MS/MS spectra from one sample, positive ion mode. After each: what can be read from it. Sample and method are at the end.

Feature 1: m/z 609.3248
95.049 0.066 = C6H7O+
97.101 0.069 = C7H13+
107.087 0.083
125.097 0.168 = C8H13O+
139.038 0.069 = C7H7O3+
155.104 0.087 = C7H16NaO2+
156.008 0.064
167.101 0.069
171.100 0.076 = C7H16NaO3+
181.130 0.064
189.111 0.099 = C9H17O4+
193.120 0.076 = C10H18NaO2+
195.142 0.069
201.054 0.066 = C12H9O3+
209.116 0.071
211.093 0.170
221.152 0.066 = C12H22NaO2+
225.108 0.074 = C10H18NaO4+
227.129 0.082 = C12H19O4+
233.121 0.067
238.995 0.069
266.185 0.067
319.072 0.074
350.304 0.067
355.143 0.103
399.237 0.074
405.231 0.080
408.157 0.071
421.219 0.454 = C21H34NaO7+ (loss of C9H16O4)
422.221 0.158
437.215 0.113
439.215 0.076
441.271 0.066 = C20H41O10+ (loss of C10H9NaO)
607.343 0.121
607.411 0.108
609.324 1.000 = C30H50NaO11+ precursor
Call: Ion C30H50NaO11+, likely [M+Na]+ of C30H50O11; structure open. This ion alone may not settle the call. Retention 332 s.

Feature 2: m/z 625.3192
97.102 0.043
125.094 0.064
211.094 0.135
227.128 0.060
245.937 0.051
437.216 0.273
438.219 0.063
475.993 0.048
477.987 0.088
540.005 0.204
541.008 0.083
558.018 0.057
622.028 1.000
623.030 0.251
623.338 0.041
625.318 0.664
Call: Ion formula C30H50NaO12+; adduct and structure open. This ion alone may not settle the call. Much of the strong signal is not assigned to this ion. Retention 317 s.

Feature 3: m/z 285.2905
95.084 0.057
95.101 0.051
109.067 0.048
109.101 0.077 = C8H13+ (loss of C9H24N2O)
135.083 0.043
137.089 0.043
141.093 0.052
157.102 0.045
163.147 0.045
171.076 0.067
183.175 0.149 = C12H23O+ (loss of C5H14N2)
240.232 1.000 = C15H30NO+ (loss of C2H7N)
241.236 0.201
285.291 0.075 = C17H37N2O+ precursor
Call: Ion C17H37N2O+, likely [M+H]+ of C17H36N2O; structure open. This scan alone may not settle the call. Retention 286 s.
Chance of each structure for C17H36N2O [M+H]+: N-[2-(dimethylamino)ethyl]tridecanamide, CCCCCCCCCCCCC(=O)NCCN(C)C 15%; N-[3-(Dimethylamino)propyl]dodecanamide, CCCCCCCCCCCC(=O)NCCCN(C)C 9%; N-[3-(ethylamino)propyl]dodecanamide, CCCCCCCCCCCC(=O)NCCCNCC 6%; none of these 70%

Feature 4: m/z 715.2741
95.086 0.112 = C7H11+
111.079 0.082
135.082 0.123
137.060 0.229 = C8H9O2+
143.109 0.089
145.027 0.190 = C9H5O2+
149.095 0.132
151.077 0.132
151.112 0.104 = C10H15O+
159.080 0.086 = C11H11O+
167.070 0.086 = C9H11O3+
171.082 0.199 = C12H11O+
175.080 0.084
176.960 0.108
177.056 1.000 = C10H9O3+
178.057 0.184
184.073 0.082
191.150 0.117
201.133 0.091
205.048 0.084
213.114 0.104 = C11H17O4+
221.143 0.086
227.123 0.112
229.148 0.145
269.192 0.119 = C19H25O+
271.133 0.099 = C17H19O3+
294.152 0.097
295.198 0.106
311.089 0.102
317.254 0.084
328.186 0.084
394.198 0.091
403.240 0.091 = C31H31+
433.242 0.082
453.248 0.095
522.330 0.086
Call: Tentative composition C40H43O12+. This scan alone may not settle the call. Retention 314 s.
Chance of each structure for C40H42O12 [M+H]+: COc1cc(C=CC(=O)OCC(Cc2ccc(O)c(OC)c2)C(COC(=O)C=Cc2ccc(O)c(OC)c2)Cc2ccc(O)c(OC)c2)ccc1O 24%; COc1ccc(C=CC(=O)OCC(Cc2ccc(O)c(OC)c2)C(COC(=O)C=Cc2ccc(O)c(OC)c2)Cc2ccc(O)c(OC)c2)cc1O 7%; none of these 69%

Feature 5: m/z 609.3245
97.100 0.041 = C7H13+
105.072 0.043
109.063 0.068 = C5H10NaO+
109.098 0.038
113.097 0.037 = C7H13O+
133.112 0.038
142.055 0.044
149.098 0.056
153.091 0.060 = C9H13O2+
155.107 0.057 = C9H15O2+
182.126 0.043
189.112 0.066 = C9H17O4+
193.084 0.063 = C9H14NaO3+
195.097 0.077
208.144 0.043
211.050 0.037
211.097 0.097 = C11H15O4+
212.096 0.049
213.161 0.039
227.126 0.137
259.149 0.044 = C20H19+
267.160 0.076 = C15H23O4+
335.175 0.046
349.188 0.069 = C16H29O8+
397.232 0.049
399.234 0.038 = C19H36NaO7+
415.231 0.044
421.218 0.283 = C21H34NaO7+ (loss of C9H16O4)
422.227 0.038
423.218 0.068 = C17H36NaO10+ (loss of C13H14O)
437.216 0.247
438.213 0.048
439.230 0.047
513.354 0.041
607.339 0.131
609.324 1.000 = C30H50NaO11+ precursor
Call: Tentative composition C30H50NaO11+. Retention 333 s.

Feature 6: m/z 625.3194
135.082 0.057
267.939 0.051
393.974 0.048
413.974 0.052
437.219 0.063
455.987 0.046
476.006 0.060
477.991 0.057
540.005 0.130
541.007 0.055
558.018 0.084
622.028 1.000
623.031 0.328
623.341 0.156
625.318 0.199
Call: Tentative composition C30H50NaO12+. This scan alone may not settle the call. Much of the strong signal is not assigned to this ion. Retention 341 s.

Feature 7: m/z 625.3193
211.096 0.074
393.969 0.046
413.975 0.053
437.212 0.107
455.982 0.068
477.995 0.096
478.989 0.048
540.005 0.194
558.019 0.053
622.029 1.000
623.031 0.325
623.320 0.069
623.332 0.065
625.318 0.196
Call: Tentative composition C30H50NaO12+. This scan alone may not settle the call. Much of the strong signal is not assigned to this ion. Retention 332 s.

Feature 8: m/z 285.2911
95.050 0.048 = C6H7O+ (loss of C11H30N2)
95.085 0.041 = C7H11+ (loss of C10H26N2O)
109.065 0.043 = C7H9O+ (loss of C10H28N2)
109.101 0.077 = C8H13+ (loss of C9H24N2O)
114.971 0.044
119.092 0.046
127.037 0.041
135.043 0.314
165.163 0.044
166.081 0.044
175.013 0.042
183.173 0.139 = C12H23O+ (loss of C5H14N2)
184.174 0.041
186.895 0.043
209.151 0.042
212.038 0.043
223.093 0.051
240.232 1.000 = C15H30NO+ (loss of C2H7N)
241.235 0.163
242.250 0.043
259.075 0.041
Call: Ion C17H37N2O+, likely [M+H]+ of C17H36N2O; structure open. Retention 287 s.
Chance of each structure for C17H36N2O [M+H]+: N-[3-(Dimethylamino)propyl]dodecanamide, CCCCCCCCCCCC(=O)NCCCN(C)C 13%; N-[2-(dimethylamino)ethyl]tridecanamide, CCCCCCCCCCCCC(=O)NCCN(C)C 7%; N-[3-(ethylamino)propyl]dodecanamide, CCCCCCCCCCCC(=O)NCCCNCC 5%; none of these 75%

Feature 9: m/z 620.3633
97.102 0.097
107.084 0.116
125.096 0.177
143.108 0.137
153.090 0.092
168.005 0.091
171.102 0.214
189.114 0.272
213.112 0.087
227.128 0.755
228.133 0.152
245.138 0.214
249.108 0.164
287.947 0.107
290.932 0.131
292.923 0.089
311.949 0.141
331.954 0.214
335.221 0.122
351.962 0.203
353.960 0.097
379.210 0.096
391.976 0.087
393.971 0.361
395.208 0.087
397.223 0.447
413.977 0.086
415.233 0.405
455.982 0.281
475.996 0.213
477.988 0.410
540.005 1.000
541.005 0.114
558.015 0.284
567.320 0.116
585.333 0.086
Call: Ion formula C30H54NO12+; adduct and structure open. Much of the strong signal is not assigned to this ion. Retention 318 s.

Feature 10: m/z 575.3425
83.085 0.064 = C6H11+
97.102 0.301 = C7H13+
107.086 0.150 = C8H11+
125.096 0.348 = C8H13O+
126.102 0.062
135.082 0.065
143.108 0.120
153.091 0.179 = C9H13O2+
171.102 0.459 = C9H15O3+
189.112 0.533 = C9H17O4+
193.162 0.065
211.133 0.074 = C12H19O3+
213.110 0.091
227.128 1.000 = C12H19O4+
231.175 0.081 = C16H23O+
245.139 0.302 = C12H21O5+
246.140 0.062
277.177 0.108
293.209 0.080
295.194 0.071
311.127 0.217 = C19H19O4+
369.187 0.080
369.227 0.454 = C20H33O6+
370.228 0.101
385.222 0.080 = C20H33O7+ (loss of C9H18O4)
387.238 0.487 = C20H35O7+ (loss of C9H16O4)
388.240 0.120
397.222 0.130 = C21H33O7+ (loss of C8H18O4)
399.240 0.113 = C21H35O7+ (loss of C8H16O4)
415.231 0.246 = C21H35O8+ (loss of C8H16O3)
416.234 0.072
539.321 0.099 = C29H47O9+ (loss of 2 H2O)
541.331 0.064
557.330 0.134 = C29H49O10+ (loss of H2O)
558.336 0.095
573.330 0.064
Call: Tentative composition C29H51O11+. Retention 310 s.

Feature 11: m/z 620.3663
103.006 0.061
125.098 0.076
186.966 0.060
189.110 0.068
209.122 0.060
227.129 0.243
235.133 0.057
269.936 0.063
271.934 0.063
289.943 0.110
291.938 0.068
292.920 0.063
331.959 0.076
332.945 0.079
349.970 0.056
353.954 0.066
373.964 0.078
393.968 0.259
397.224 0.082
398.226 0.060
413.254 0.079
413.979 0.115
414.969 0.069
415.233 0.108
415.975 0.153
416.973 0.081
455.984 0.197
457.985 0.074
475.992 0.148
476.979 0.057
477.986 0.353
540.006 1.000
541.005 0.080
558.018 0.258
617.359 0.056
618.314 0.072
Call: Ion formula C30H54NO12+; adduct and structure open. This scan alone may not settle the call. Much of the strong signal is not assigned to this ion. Retention 340 s.

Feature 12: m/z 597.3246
97.104 0.028
107.085 0.026 = C8H11+
109.101 0.022 = C8H13+
125.096 0.036 = C8H13O+
142.943 0.024
153.085 0.017
167.102 0.018
171.102 0.030 = C9H15O3+
183.101 0.057 = C10H15O3+
189.113 0.039 = C9H17O4+
193.085 0.023 = C11H13O3+
211.094 0.143 = C9H16NaO4+
212.099 0.020
227.130 0.057
228.131 0.018
229.137 0.016
311.127 0.048
312.132 0.018
313.132 0.020
387.239 0.070 = C20H35O7+
409.219 0.371 = C20H34NaO7+ (loss of C9H16O4)
410.223 0.063
411.226 0.018
423.234 0.017 = C21H36NaO7+ (loss of C8H14O4)
437.213 0.140 = C21H34NaO8+ (loss of C8H16O3)
438.219 0.038
595.340 0.067
597.324 1.000 = C29H50NaO11+ precursor
Call: Tentative composition C29H50NaO11+. Retention 308 s.

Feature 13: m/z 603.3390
97.100 0.114
107.089 0.049
121.102 0.064 = C9H13+
125.097 0.345 = C8H13O+
133.104 0.044
143.090 0.061
151.110 0.049
153.092 0.144 = C9H13O2+
171.102 0.197 = C9H15O3+
172.106 0.091
189.113 0.400 = C9H17O4+
191.106 0.045 = C12H15O2+
213.114 0.095
227.128 1.000 = C12H19O4+
228.131 0.115
236.100 0.047
241.145 0.056 = C13H21O4+
245.140 0.163 = C12H21O5+
265.178 0.048
365.194 0.049
379.212 0.088 = C21H31O6+
380.212 0.071
381.196 0.049
383.211 0.048
397.222 0.354 = C21H33O7+
398.224 0.112
401.219 0.058 = C20H33O8+
415.232 0.372 = C21H35O8+ (loss of C9H16O4)
416.237 0.070
417.233 0.066 = C17H37O11+ (loss of C13H14O)
549.311 0.051
567.315 0.131 = C30H47O10+ (loss of 2 H2O)
568.319 0.066
585.325 0.138 = C30H49O11+ (loss of H2O)
586.330 0.071
601.371 0.063
Call: Tentative composition C30H51O12+. Retention 314 s.

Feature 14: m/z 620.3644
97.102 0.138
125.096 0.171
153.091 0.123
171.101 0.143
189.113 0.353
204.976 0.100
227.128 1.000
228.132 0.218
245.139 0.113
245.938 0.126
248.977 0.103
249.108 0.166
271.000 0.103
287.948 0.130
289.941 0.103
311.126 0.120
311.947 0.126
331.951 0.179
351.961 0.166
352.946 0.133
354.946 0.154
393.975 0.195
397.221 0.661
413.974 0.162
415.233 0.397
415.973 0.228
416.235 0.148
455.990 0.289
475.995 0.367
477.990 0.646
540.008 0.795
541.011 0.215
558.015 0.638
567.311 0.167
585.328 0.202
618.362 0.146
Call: Tentative composition C30H54NO12+. Retention 319 s.

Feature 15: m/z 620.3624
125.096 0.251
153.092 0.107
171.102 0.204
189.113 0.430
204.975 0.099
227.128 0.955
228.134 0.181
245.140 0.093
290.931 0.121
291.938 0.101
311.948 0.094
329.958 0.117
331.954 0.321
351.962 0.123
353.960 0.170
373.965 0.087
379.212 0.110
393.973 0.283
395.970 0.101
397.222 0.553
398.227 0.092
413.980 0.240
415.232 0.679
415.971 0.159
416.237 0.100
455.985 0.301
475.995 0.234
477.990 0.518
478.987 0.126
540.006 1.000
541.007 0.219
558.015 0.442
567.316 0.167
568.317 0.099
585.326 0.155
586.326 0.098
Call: Ion formula C30H54NO12+; adduct and structure open. Much of the strong signal is not assigned to this ion. Retention 315 s.

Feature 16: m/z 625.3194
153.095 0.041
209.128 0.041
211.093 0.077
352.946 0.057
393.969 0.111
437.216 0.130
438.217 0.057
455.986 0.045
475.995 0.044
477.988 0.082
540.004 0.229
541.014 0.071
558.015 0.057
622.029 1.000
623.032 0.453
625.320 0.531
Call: Tentative composition C30H50NaO12+. This scan alone may not settle the call. Much of the strong signal is not assigned to this ion. Retention 314 s.

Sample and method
Species: Homo sapiens
Acquired on: maXis
Clinical group: transplant recipients, chronic illness
Side: Left
Treatment: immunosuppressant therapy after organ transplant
Time: lab visit
Extract: methanol 100%
Material: hand skin swab
Method: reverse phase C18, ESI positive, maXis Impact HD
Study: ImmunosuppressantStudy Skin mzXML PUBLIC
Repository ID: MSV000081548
